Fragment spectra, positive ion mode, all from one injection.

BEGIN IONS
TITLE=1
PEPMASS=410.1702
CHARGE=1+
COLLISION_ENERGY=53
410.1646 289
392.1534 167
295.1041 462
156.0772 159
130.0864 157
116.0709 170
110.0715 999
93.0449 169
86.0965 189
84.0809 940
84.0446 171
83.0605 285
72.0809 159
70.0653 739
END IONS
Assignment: Fragments with one fitting formula: 156.0772 C6H10N3O2+, 130.0864 C6H12NO2+, 116.0709 C5H10NO2+, 110.0715 C5H8N3+, 93.0449 C5H5N2+, 86.0965 C5H12N+, 84.0809 C5H10N+, 84.0446 C4H6NO+, 83.0605 C4H7N2+, 72.0809 C4H10N+, 70.0653 C4H8N+. Possible markers: 110.0715 (histidine immonium), 86.0965 (leucine or isoleucine immonium), 84.0809 (lysine or pipecolate immonium). Elutes at 11.9 min.

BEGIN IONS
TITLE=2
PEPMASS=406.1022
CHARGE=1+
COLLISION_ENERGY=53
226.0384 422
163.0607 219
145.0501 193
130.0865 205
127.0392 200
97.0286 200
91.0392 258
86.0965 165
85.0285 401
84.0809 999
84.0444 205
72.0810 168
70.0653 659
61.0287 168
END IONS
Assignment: Losses from the precursor: C6H12O6 to 226.0384. Fragments with one fitting formula: 163.0607 C6H11O5+, 145.0501 C6H9O4+, 130.0865 C6H12NO2+, 127.0392 C6H7O3+, 97.0286 C5H5O2+, 91.0392 C3H7O3+, 86.0965 C5H12N+, 85.0285 C4H5O2+, 84.0809 C5H10N+, 84.0444 C4H6NO+, 72.0810 C4H10N+, 70.0653 C4H8N+, 61.0287 C2H5O2+. Possible markers: 163.0607 (hexose oxonium), 86.0965 (leucine or isoleucine immonium), 84.0809 (lysine or pipecolate immonium). Candidate ion formulas, none certain: C12H24NO12S+, score 0.42; C14H21N3O9P+, score 0.21. Elutes at 12.0 min.

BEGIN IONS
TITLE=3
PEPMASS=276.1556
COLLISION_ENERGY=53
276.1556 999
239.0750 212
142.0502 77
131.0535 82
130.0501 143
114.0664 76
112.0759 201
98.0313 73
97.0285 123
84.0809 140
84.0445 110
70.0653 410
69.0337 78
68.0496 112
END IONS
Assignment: Ion formula probably C11H22N3O5+. Elutes at 12.0 min.
Peaks: 68.0496 C4H6N+ | 69.0337 C4H5O+ | 70.0653 C4H8N+ | 84.0445 C4H6NO+ | 84.0809 C5H10N+ | 97.0285 C5H5O2+ | 112.0759 C6H10NO+ | 114.0664 C4H8N3O+ | 130.0501 C5H8NO3+ | 142.0502 C6H8NO3+ | 276.1556 precursor

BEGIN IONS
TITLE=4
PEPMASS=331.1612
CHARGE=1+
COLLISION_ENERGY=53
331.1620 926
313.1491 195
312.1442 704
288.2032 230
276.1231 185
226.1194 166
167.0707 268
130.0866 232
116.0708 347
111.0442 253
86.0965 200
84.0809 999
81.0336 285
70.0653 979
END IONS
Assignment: Ion formula probably C13H23N4O6+. The call may need more than this one scan. The spectrum may be mixed. Elutes at 12.0 min.
Peaks: 70.0653 C4H8N+ | 81.0336 C5H5O+ | 84.0809 C5H10N+ | 86.0965 C5H12N+ | 111.0442 C6H7O2+ | 116.0708 C5H10NO2+ | 130.0866 C6H12NO2+ | 167.0707 C9H11O3+ | 226.1194 C10H16N3O3+ | 276.1231 C13H16N4O3+• | 312.1442 C13H20N4O5+• | 331.1620 precursor

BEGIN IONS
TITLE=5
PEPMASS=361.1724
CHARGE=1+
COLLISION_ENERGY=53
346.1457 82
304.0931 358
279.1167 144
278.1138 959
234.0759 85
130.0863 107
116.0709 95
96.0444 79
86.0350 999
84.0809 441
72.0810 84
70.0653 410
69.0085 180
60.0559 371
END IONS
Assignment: Ion C14H25N4O7+, likely [M+H]+ of C14H24N4O7; structure open. This scan alone may not settle the call. Elutes at 12.0 min.
Structure candidates for C14H24N4O7 [M+H]+, most likely first: CC(=O)NC(CCCN=C1NC(=O)C(CC(O)C(O)CO)N1)C(=O)O (in silico): 0.14 | none of these: 0.86
Peaks: 69.0085 C2HN2O+ | 70.0653 C4H8N+ | 72.0810 C4H10N+ | 84.0809 C5H10N+ | 96.0444 C5H6NO+ | 116.0709 C5H10NO2+ | 130.0863 C6H12NO2+ | 234.0759 C12H12NO4+ | 278.1138 C13H16N3O4+ (loss of CH9NO3)

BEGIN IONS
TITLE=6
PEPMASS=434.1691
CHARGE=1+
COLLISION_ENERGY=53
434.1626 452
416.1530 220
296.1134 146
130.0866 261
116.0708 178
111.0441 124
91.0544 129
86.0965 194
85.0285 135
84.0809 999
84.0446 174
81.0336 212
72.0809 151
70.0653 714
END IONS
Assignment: Fragments with one fitting formula: 130.0866 C6H12NO2+, 116.0708 C5H10NO2+, 111.0441 C6H7O2+, 91.0544 C7H7+, 86.0965 C5H12N+, 85.0285 C4H5O2+, 84.0809 C5H10N+, 84.0446 C4H6NO+, 81.0336 C5H5O+, 72.0809 C4H10N+, 70.0653 C4H8N+. Possible markers: 86.0965 (leucine or isoleucine immonium), 84.0809 (lysine or pipecolate immonium), 84.0446 (glutamate or glutamine fragment). Elutes at 12.1 min.

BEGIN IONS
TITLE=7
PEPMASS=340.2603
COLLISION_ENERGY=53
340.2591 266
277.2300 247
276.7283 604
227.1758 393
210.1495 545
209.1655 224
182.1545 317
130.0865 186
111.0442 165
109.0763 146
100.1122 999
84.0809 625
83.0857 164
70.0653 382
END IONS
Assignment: Fragments with one fitting formula: 130.0865 C6H12NO2+, 111.0442 C6H7O2+, 109.0763 C6H9N2+, 100.1122 C6H14N+, 84.0809 C5H10N+, 83.0857 C6H11+, 70.0653 C4H8N+. Possible markers: 84.0809 (lysine or pipecolate immonium), 70.0653 (proline immonium). Elutes at 12.1 min.

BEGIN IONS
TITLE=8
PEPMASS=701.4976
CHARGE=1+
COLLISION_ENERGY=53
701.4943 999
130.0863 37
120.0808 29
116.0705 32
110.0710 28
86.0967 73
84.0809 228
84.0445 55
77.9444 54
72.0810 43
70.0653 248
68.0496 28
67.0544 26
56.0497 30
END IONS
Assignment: Fragments with one fitting formula: 130.0863 C6H12NO2+, 120.0808 C8H10N+, 116.0705 C5H10NO2+, 110.0710 C5H8N3+, 86.0967 C5H12N+, 84.0809 C5H10N+, 84.0445 C4H6NO+, 72.0810 C4H10N+, 70.0653 C4H8N+, 68.0496 C4H6N+, 67.0544 C5H7+, 56.0497 C3H6N+. Possible markers: 86.0967 (leucine or isoleucine immonium), 84.0809 (lysine or pipecolate immonium), 84.0445 (glutamate or glutamine fragment). Elutes at 12.1 min.

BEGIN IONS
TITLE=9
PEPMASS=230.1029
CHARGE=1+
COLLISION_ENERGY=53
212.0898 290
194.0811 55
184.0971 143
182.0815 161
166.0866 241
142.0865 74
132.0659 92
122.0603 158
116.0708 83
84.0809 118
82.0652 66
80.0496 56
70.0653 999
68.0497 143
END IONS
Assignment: Ion C10H16NO5+, likely [M+H]+ of C10H15NO5; structure open. The spectrum may be mixed. Elutes at 12.1 min.
Peaks: 68.0497 C4H6N+ | 70.0653 C4H8N+ | 80.0496 C5H6N+ | 82.0652 C5H8N+ | 84.0809 C5H10N+ | 116.0708 C5H10NO2+ | 122.0603 C7H8NO+ | 132.0659 C5H10NO3+ (loss of C5H6O2) | 142.0865 C7H12NO2+ (loss of C3H4O3) | 166.0866 C9H12NO2+ (loss of CH2O2 + H2O) | 182.0815 C9H12NO3+ (loss of CH4O2) | 184.0971 C9H14NO3+ (loss of CH2O2) | 194.0811 C10H12NO3+ (loss of 2 H2O)

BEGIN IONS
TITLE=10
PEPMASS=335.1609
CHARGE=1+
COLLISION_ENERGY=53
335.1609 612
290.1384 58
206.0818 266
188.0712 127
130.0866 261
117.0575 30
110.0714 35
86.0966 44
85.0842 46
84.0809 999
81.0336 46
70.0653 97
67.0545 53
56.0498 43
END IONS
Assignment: Candidate ion formulas, none certain: C17H23N2O5+, score 0.72. Top candidate: [M+H]+ of C17H22N2O5. Under C17H23N2O5+: assigned ions: 290.1384 C16H20NO4+, 206.0818 C11H12NO3+, 188.0712 C11H10NO2+, 130.0866 C6H12NO2+, 86.0966 C5H12N+, 84.0809 C5H10N+, 81.0336 C5H5O+, 70.0653 C4H8N+, 67.0545 C5H7+, 56.0498 C3H6N+. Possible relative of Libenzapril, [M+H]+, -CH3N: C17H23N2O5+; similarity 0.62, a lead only. Elutes at 12.2 min.

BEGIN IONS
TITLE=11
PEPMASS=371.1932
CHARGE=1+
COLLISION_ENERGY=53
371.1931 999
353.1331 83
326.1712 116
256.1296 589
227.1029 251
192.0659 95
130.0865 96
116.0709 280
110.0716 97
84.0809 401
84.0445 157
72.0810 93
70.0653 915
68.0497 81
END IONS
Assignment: Candidate ion formulas, none certain: C16H27N4O6+, score 0.76. Top candidate: [M+H]+ of C16H26N4O6. Under C16H27N4O6+: assigned ions: 326.1712 C15H24N3O5+, 256.1296 C11H18N3O4+, 227.1029 C10H15N2O4+, 192.0659 C10H10NO3+, 130.0865 C6H12NO2+, 116.0709 C5H10NO2+, 110.0716 C5H8N3+, 84.0809 C5H10N+, 84.0445 C4H6NO+, 72.0810 C4H10N+, 70.0653 C4H8N+, 68.0497 C4H6N+. The spectrum may be mixed. Elutes at 12.2 min.

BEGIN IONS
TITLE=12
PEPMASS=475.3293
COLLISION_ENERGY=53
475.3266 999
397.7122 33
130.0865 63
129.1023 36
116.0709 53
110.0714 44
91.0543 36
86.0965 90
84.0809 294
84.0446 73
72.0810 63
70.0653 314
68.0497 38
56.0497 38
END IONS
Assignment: Fragments with one fitting formula: 130.0865 C6H12NO2+, 129.1023 C6H13N2O+, 116.0709 C5H10NO2+, 110.0714 C5H8N3+, 91.0543 C7H7+, 86.0965 C5H12N+, 84.0809 C5H10N+, 84.0446 C4H6NO+, 72.0810 C4H10N+, 70.0653 C4H8N+, 68.0497 C4H6N+, 56.0497 C3H6N+. Possible markers: 86.0965 (leucine or isoleucine immonium), 84.0809 (lysine or pipecolate immonium), 84.0446 (glutamate or glutamine fragment). Elutes at 12.2 min.

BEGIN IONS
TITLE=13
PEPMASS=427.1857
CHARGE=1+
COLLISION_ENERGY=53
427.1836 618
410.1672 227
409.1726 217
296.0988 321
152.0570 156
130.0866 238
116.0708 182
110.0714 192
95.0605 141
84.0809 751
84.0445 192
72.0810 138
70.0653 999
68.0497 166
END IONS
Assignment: Fragments with one fitting formula: 130.0866 C6H12NO2+, 116.0708 C5H10NO2+, 110.0714 C5H8N3+, 95.0605 C5H7N2+, 84.0809 C5H10N+, 84.0445 C4H6NO+, 72.0810 C4H10N+, 70.0653 C4H8N+, 68.0497 C4H6N+. Possible markers: 110.0714 (histidine immonium), 84.0809 (lysine or pipecolate immonium), 84.0445 (glutamate or glutamine fragment). Elutes at 12.2 min.

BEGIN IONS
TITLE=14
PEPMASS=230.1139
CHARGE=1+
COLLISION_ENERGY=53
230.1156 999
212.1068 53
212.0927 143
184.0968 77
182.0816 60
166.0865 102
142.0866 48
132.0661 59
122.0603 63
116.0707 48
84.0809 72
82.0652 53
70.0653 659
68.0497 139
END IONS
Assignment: Candidate ion formulas, none certain: C9H16N3O4+, score 0.96. Top candidate: [M+H]+ of C9H15N3O4. Under C9H16N3O4+: main product ions: 142.0866 C7H12NO2+, 132.0661 C5H10NO3+, 122.0603 C7H8NO+, 116.0707 C5H10NO2+, 84.0809 C5H10N+, 82.0652 C5H8N+, 70.0653 C4H8N+, 68.0497 C4H6N+. The spectrum may be mixed. Elutes at 12.2 min.

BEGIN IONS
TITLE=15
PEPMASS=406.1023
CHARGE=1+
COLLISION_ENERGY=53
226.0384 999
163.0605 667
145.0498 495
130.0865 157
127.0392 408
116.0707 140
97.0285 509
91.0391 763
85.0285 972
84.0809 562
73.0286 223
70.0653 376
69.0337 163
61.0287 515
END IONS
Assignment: Losses from the precursor: C6H12O6 to 226.0384. Fragments with one fitting formula: 163.0605 C6H11O5+, 145.0498 C6H9O4+, 130.0865 C6H12NO2+, 127.0392 C6H7O3+, 116.0707 C5H10NO2+, 97.0285 C5H5O2+, 91.0391 C3H7O3+, 85.0285 C4H5O2+, 84.0809 C5H10N+, 73.0286 C3H5O2+, 70.0653 C4H8N+, 69.0337 C4H5O+, 61.0287 C2H5O2+. Possible markers: 163.0605 (hexose oxonium), 84.0809 (lysine or pipecolate immonium), 70.0653 (proline immonium). Candidate ion formulas, none certain: C12H24NO12S+, score 0.49; C14H21N3O9P+, score 0.14. Elutes at 12.2 min.

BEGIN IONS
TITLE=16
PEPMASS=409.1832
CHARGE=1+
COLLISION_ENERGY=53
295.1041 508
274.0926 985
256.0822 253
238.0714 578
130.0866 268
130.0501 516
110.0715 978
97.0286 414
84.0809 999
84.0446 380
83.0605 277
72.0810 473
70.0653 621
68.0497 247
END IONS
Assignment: Fragments with one fitting formula: 130.0866 C6H12NO2+, 130.0501 C5H8NO3+, 110.0715 C5H8N3+, 97.0286 C5H5O2+, 84.0809 C5H10N+, 84.0446 C4H6NO+, 83.0605 C4H7N2+, 72.0810 C4H10N+, 70.0653 C4H8N+, 68.0497 C4H6N+. Possible markers: 110.0715 (histidine immonium), 84.0809 (lysine or pipecolate immonium), 84.0446 (glutamate or glutamine fragment). Elutes at 12.2 min.

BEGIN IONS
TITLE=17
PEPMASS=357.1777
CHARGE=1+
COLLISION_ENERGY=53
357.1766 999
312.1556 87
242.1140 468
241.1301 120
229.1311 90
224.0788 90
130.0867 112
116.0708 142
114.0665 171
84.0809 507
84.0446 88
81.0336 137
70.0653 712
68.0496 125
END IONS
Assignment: Ion formula probably C15H25N4O6+. The spectrum may be mixed. Elutes at 12.2 min.
Peaks: 68.0496 C4H6N+ | 70.0653 C4H8N+ | 81.0336 C5H5O+ | 84.0446 C4H6NO+ | 84.0809 C5H10N+ | 114.0665 C4H8N3O+ | 116.0708 C5H10NO2+ | 130.0867 C6H12NO2+ | 224.0788 C10H12N2O4+• | 241.1301 C10H17N4O3+ | 242.1140 C10H16N3O4+ | 312.1556 C14H22N3O5+ (loss of CH3NO) | 357.1766 precursor

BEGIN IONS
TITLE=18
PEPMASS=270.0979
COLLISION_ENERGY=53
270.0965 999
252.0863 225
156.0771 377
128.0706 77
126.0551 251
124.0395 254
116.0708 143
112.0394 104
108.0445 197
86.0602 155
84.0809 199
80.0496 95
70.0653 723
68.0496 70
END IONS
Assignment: Ion formula probably C12H16NO6+. Elutes at 12.3 min.
Structure candidates for C12H15NO6 [M+H]+, most likely first: CC1(C)OC(=O)C(=CN2CCCC2C(=O)O)C(=O)O1: 0.15 | O=C(O)C1CCCN1Cc1oc(CO)cc(=O)c1O: 0.03 | none of these: 0.82
Peaks: 68.0496 C4H6N+ | 70.0653 C4H8N+ | 80.0496 C5H6N+ | 84.0809 C5H10N+ | 86.0602 C4H8NO+ | 108.0445 C6H6NO+ | 112.0394 C5H6NO2+ | 116.0708 C5H10NO2+ | 124.0395 C6H6NO2+ | 126.0551 C6H8NO2+ | 128.0706 C6H10NO2+ | 252.0863 C12H14NO5+ (loss of H2O) | 270.0965 precursor

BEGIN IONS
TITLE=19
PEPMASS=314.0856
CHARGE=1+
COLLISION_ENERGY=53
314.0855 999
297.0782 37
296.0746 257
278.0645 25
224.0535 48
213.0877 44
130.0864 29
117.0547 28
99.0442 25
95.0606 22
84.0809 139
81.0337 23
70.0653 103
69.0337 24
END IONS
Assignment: Ion C11H17NNaO8+, likely [M+Na]+ of C11H17NO8; structure open. This ion alone may not settle the call. Elutes at 12.3 min.
Peaks: 69.0337 C4H5O+ | 70.0653 C4H8N+ | 81.0337 C5H5O+ | 84.0809 C5H10N+ | 99.0442 C5H7O2+ | 117.0547 C5H9O3+ | 130.0864 C6H12NO2+ | 224.0535 C8H11NNaO5+ (loss of C3H6O3) | 296.0746 C11H15NNaO7+ (loss of H2O) | 314.0855 precursor

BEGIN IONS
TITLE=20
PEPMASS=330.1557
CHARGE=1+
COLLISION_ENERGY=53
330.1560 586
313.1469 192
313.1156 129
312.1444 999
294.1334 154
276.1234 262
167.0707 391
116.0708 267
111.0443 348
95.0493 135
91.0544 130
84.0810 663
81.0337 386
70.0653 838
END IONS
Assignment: Ion formula probably C15H24NO7+. The call may need more than this one scan. Elutes at 12.3 min.
Peaks: 81.0337 C5H5O+ | 91.0544 C7H7+ | 95.0493 C6H7O+ | 111.0443 C6H7O2+ | 167.0707 C9H11O3+ | 276.1234 C15H18NO4+ (loss of 3 H2O) | 294.1334 C15H20NO5+ (loss of 2 H2O) | 312.1444 C15H22NO6+ (loss of H2O) | 330.1560 precursor

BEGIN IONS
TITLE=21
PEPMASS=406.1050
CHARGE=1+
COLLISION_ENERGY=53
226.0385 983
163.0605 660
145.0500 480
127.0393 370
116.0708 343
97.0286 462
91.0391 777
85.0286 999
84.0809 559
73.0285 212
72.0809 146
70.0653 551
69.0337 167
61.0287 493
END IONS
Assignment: Candidate ion formulas, none certain: C16H19F3N3O4S+, score 0.82; C21H16N3O6+, score 0.13. Top candidate: [M+H]+ of C16H18F3N3O4S. Under C16H19F3N3O4S+: fragment formulas: 145.0500 C6H9O4+, 116.0708 C5H10NO2+, 97.0286 C5H5O2+, 91.0391 C3H7O3+, 85.0286 C4H5O2+, 84.0809 C5H10N+, 73.0285 C3H5O2+, 72.0809 C4H10N+, 70.0653 C4H8N+, 69.0337 C4H5O+, 61.0287 C2H5O2+. Elutes at 12.3 min.

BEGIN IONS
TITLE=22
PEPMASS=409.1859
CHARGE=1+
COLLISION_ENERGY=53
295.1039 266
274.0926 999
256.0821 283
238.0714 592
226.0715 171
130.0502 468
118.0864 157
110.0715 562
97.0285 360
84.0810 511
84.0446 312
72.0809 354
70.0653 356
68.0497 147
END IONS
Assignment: Ion formula probably C17H30KN4O5+. This ion alone may not settle the call. Elutes at 12.3 min.
Peaks: 68.0497 C4H6N+ | 70.0653 C4H8N+ | 72.0809 C4H10N+ | 84.0446 C4H6NO+ | 84.0810 C5H10N+ | 97.0285 C5H5O2+ | 110.0715 C5H8N3+ | 118.0864 C5H12NO2+ | 130.0502 C5H8NO3+ | 226.0715 C10H12NO5+ | 238.0714 C11H12NO5+

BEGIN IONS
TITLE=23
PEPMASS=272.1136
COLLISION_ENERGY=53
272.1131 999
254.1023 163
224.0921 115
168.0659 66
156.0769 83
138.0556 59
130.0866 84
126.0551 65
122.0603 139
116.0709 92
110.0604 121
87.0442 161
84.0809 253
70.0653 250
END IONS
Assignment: Ion formula probably C12H18NO6+. The call may need more than this one scan. Elutes at 12.3 min.
Peaks: 70.0653 C4H8N+ | 84.0809 C5H10N+ | 87.0442 C4H7O2+ | 110.0604 C6H8NO+ | 116.0709 C5H10NO2+ | 122.0603 C7H8NO+ | 126.0551 C6H8NO2+ | 130.0866 C6H12NO2+ | 138.0556 C7H8NO2+ | 168.0659 C8H10NO3+ | 224.0921 C11H14NO4+ (loss of CH4O2) | 254.1023 C12H16NO5+ (loss of H2O) | 272.1131 precursor

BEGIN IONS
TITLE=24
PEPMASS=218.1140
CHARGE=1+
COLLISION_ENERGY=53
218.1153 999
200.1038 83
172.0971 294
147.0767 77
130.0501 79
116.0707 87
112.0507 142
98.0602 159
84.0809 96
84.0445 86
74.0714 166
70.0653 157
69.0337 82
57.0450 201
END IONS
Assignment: Ion C8H16N3O4+, likely [M+H]+ of C8H15N3O4; structure open. Elutes at 12.3 min.
Peaks: 57.0450 C2H5N2+ | 69.0337 C4H5O+ | 70.0653 C4H8N+ | 84.0445 C4H6NO+ | 84.0809 C5H10N+ | 98.0602 C5H8NO+ | 112.0507 C4H6N3O+ | 116.0707 C5H10NO2+ | 130.0501 C5H8NO3+ (loss of C3H8N2O) | 147.0767 C5H11N2O3+ (loss of C3H5NO) | 200.1038 C8H14N3O3+ (loss of H2O) | 218.1153 precursor

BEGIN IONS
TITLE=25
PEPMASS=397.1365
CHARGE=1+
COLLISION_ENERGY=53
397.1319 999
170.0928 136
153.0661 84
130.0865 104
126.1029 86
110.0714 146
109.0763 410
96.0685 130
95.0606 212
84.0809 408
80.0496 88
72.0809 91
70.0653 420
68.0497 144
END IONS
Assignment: Fragments with one fitting formula: 170.0928 C7H12N3O2+, 153.0661 C7H9N2O2+, 130.0865 C6H12NO2+, 126.1029 C6H12N3+, 110.0714 C5H8N3+, 109.0763 C6H9N2+, 95.0606 C5H7N2+, 84.0809 C5H10N+, 80.0496 C5H6N+, 72.0809 C4H10N+, 70.0653 C4H8N+, 68.0497 C4H6N+. Possible markers: 110.0714 (histidine immonium), 84.0809 (lysine or pipecolate immonium), 70.0653 (proline immonium). Candidate ion formulas, none certain: C16H21N4O8+, score 0.31. Elutes at 12.3 min.

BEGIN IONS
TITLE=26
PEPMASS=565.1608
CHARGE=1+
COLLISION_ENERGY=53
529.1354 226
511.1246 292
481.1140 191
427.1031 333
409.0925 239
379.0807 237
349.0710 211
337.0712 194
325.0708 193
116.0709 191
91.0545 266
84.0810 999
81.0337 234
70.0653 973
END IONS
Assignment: Fragments with one fitting formula: 116.0709 C5H10NO2+, 91.0545 C7H7+, 84.0810 C5H10N+, 81.0337 C5H5O+, 70.0653 C4H8N+. Possible markers: 91.0545 (benzyl or tropylium), 84.0810 (lysine or pipecolate immonium), 70.0653 (proline immonium). Elutes at 12.4 min.

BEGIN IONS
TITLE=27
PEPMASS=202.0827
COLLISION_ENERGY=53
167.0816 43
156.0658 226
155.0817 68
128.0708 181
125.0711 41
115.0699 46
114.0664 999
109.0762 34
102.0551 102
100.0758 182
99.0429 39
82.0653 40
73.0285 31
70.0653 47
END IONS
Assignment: Candidate ion formulas, none certain: C7H12N3O4+, score 0.77. Top candidate: [M+H]+ of C7H11N3O4. Under C7H12N3O4+: fragments: 128.0708 C6H10NO2+, 125.0711 C6H9N2O+, 114.0664 C4H8N3O+, 102.0551 C4H8NO2+, 100.0758 C5H10NO+, 70.0653 C4H8N+. The spectrum may be mixed. Elutes at 12.4 min.

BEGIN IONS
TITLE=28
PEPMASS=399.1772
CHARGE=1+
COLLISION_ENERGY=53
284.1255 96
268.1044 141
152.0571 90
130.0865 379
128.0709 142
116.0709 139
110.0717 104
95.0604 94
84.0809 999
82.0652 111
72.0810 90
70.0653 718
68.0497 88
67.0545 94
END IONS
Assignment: Fragments with one fitting formula: 130.0865 C6H12NO2+, 128.0709 C6H10NO2+, 116.0709 C5H10NO2+, 110.0717 C5H8N3+, 95.0604 C5H7N2+, 84.0809 C5H10N+, 82.0652 C5H8N+, 72.0810 C4H10N+, 70.0653 C4H8N+, 68.0497 C4H6N+, 67.0545 C5H7+. Possible markers: 84.0809 (lysine or pipecolate immonium), 70.0653 (proline immonium). Candidate ion formulas, none certain: C18H27N2O8+, score 0.40. Elutes at 12.4 min.

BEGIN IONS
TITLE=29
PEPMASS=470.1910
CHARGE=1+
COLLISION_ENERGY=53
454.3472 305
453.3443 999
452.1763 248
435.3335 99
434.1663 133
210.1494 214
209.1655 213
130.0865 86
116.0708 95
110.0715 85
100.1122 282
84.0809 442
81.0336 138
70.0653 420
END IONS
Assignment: Fragments with one fitting formula: 130.0865 C6H12NO2+, 116.0708 C5H10NO2+, 110.0715 C5H8N3+, 100.1122 C6H14N+, 84.0809 C5H10N+, 81.0336 C5H5O+, 70.0653 C4H8N+. Possible markers: 84.0809 (lysine or pipecolate immonium), 70.0653 (proline immonium). Elutes at 12.4 min.

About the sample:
Species named by the depositors: Mus musculus
Mass spectrometer: Thermo Q Exactive Orbitrap
Run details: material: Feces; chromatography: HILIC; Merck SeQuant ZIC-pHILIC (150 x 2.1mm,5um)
Study: Human to mouse microbiota transfer model demonstrates disease-modifying effects of the short-chain fatty acid biotherapy modified microbiota
